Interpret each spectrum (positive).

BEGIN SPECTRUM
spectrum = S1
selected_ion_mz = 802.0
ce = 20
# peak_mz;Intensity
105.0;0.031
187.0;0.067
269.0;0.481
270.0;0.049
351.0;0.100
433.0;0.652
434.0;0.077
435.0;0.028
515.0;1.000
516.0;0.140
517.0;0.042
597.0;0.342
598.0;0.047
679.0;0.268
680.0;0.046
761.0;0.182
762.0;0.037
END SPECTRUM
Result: Likely multiply charged ion. Another ion of the same compound would help confirm this. (p = 0.90). It comes off at 17.4 min.

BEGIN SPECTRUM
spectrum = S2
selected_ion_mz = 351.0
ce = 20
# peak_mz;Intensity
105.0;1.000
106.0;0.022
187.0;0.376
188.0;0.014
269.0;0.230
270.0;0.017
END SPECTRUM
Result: Probably not a sample metabolite as such: salt cluster ion, C8H12O8Na5+. (p = 0.88). It comes off at 17.2 min.

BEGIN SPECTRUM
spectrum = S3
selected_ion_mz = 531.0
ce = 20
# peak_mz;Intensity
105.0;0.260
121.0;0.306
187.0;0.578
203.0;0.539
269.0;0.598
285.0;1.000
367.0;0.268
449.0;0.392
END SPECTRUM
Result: Likely inorganic or metal-containing ion. (p = 0.80). It comes off at 17.9 min.

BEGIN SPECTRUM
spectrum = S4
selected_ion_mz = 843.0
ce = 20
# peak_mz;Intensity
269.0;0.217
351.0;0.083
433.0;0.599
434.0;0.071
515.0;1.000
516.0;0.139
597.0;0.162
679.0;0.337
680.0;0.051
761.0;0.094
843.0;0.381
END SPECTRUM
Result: Probably not a sample metabolite as such: salt cluster ion, C20H30O20Na11+. (p = 0.88). It comes off at 17.2 min.

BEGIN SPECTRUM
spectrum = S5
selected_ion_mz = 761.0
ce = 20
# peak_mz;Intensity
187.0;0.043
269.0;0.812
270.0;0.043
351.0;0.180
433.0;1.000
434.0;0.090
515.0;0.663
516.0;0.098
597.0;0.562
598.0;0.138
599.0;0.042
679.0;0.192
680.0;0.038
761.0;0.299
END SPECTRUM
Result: Probably not a sample metabolite as such: salt cluster ion, C18H27O18Na10+. (p = 0.63). It comes off at 17.2 min.

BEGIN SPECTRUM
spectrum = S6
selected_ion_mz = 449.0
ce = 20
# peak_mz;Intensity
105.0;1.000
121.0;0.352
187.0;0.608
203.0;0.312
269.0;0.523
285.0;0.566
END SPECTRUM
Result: Likely inorganic or metal-containing ion. (p = 0.80). It comes off at 17.8 min.

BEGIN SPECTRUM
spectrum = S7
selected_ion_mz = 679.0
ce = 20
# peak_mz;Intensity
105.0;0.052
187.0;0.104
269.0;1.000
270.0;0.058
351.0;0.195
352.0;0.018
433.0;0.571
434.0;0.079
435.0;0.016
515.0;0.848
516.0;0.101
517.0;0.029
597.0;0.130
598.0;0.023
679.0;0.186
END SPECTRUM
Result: Probably not a sample metabolite as such: salt cluster ion, C16H24O16Na9+. A better scan would help confirm this. (p = 0.69). It comes off at 17.2 min.

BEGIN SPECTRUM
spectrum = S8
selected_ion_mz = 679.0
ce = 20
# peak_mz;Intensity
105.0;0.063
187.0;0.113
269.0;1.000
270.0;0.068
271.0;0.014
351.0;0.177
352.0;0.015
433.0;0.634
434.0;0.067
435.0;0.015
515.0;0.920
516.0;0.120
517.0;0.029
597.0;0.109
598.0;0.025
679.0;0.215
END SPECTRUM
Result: Probably not a sample metabolite as such: salt cluster ion, C16H24O16Na9+. (p = 0.71). It comes off at 17.3 min.

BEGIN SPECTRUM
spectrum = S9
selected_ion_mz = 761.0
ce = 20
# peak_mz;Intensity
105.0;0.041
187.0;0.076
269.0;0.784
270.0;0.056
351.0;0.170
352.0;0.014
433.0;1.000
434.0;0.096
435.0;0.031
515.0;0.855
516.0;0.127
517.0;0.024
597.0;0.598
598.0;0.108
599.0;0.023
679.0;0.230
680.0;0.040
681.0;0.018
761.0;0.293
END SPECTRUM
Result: Probably not a sample metabolite as such: salt cluster ion, C18H27O18Na10+. (p = 0.67). It comes off at 17.3 min.

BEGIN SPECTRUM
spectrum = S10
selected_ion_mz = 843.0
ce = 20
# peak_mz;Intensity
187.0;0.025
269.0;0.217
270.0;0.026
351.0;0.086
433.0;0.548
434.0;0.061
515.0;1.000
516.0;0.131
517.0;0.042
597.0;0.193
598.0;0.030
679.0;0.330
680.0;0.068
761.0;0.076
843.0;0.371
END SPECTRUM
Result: Probably not a sample metabolite as such: salt cluster ion, C20H30O20Na11+. (p = 0.88). It comes off at 17.3 min.

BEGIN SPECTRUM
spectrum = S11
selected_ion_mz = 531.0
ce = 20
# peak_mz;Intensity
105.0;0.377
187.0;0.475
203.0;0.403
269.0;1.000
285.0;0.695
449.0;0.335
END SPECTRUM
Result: Likely inorganic or metal-containing ion. (p = 0.80). It comes off at 17.8 min.

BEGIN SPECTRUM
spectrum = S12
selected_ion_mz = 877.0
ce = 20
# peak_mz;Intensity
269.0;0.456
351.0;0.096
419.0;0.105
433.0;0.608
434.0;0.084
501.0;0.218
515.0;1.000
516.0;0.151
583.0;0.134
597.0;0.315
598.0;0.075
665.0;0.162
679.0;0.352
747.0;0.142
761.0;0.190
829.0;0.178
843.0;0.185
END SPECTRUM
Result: Likely multiply charged ion. Another ion of the same compound would help confirm this. (p = 0.90). It comes off at 17.7 min.

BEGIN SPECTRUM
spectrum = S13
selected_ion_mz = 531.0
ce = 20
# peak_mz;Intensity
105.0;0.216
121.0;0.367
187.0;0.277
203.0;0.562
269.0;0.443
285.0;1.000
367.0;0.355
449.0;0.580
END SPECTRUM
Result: Likely inorganic or metal-containing ion. (p = 0.80). It comes off at 17.9 min.

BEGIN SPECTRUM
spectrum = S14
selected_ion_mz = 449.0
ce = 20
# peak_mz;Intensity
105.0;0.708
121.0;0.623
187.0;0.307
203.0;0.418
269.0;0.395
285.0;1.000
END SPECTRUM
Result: Likely inorganic or metal-containing ion. (p = 0.80). It comes off at 17.9 min.

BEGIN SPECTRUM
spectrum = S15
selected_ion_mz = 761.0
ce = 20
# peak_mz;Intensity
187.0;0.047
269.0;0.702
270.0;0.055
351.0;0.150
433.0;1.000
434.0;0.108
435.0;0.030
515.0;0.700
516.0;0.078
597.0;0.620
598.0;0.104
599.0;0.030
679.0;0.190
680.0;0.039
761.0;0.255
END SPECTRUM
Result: Probably not a sample metabolite as such: salt cluster ion, C18H27O18Na10+. A better scan would help confirm this. (p = 0.85). It comes off at 17.2 min.

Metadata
Species: Homo sapiens
Instrument: Bruker Impact II QqTOF
Preparation in this study: Serum extracted with methanol and methyl tert-butyl ether, polar phase reconstituted in acetonitrile/water; HILIC (SeQuant ZIC-pHILIC) LC-MS/MS on Bruker Impact II QqTOF, data-dependent acquisition, positive mode.
Sample: material: serum; clinical group: compensated NAFLD-related cirrhosis; method: HILIC; SeQuant ZIC-pHILIC Column; Bruker Impact II QqTOF; chromatography: HILIC; SeQuant ZIC-pHILIC Column
Title: Cirrhosis-related metabolomics study
